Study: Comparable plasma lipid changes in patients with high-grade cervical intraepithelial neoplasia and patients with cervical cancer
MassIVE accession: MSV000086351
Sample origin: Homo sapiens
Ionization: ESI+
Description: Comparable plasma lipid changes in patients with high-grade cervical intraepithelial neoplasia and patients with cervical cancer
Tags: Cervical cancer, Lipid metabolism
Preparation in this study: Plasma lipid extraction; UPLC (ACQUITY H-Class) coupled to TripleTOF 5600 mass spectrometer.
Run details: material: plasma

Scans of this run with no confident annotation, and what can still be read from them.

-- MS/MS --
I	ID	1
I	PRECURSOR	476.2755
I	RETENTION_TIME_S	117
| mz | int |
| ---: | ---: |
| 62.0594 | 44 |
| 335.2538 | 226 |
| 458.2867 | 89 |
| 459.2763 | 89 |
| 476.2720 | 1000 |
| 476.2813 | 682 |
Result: Ion formula probably C23H43NO7P+.

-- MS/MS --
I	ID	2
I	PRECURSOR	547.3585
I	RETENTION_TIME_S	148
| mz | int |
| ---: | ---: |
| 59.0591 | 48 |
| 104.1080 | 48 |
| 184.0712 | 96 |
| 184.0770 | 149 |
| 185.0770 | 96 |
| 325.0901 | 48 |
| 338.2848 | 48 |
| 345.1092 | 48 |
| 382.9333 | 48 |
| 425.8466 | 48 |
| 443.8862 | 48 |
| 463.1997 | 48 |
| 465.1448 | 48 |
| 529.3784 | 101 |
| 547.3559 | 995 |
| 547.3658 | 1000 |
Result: Ion formula probably C28H53NO7P+. What was isolated is the M+1 isotope of that ion.

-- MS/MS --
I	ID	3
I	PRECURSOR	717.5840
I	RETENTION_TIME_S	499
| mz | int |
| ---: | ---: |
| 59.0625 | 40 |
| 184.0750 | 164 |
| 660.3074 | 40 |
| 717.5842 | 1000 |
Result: Probably SM 35:1;O2, C40H81N2O6P, as [M+H]+.

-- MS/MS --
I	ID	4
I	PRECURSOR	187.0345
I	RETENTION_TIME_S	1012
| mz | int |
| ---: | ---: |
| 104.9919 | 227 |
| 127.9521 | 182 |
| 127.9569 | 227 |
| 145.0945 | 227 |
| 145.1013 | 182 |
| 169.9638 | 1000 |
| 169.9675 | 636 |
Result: Reads as inorganic or metal-containing ion.
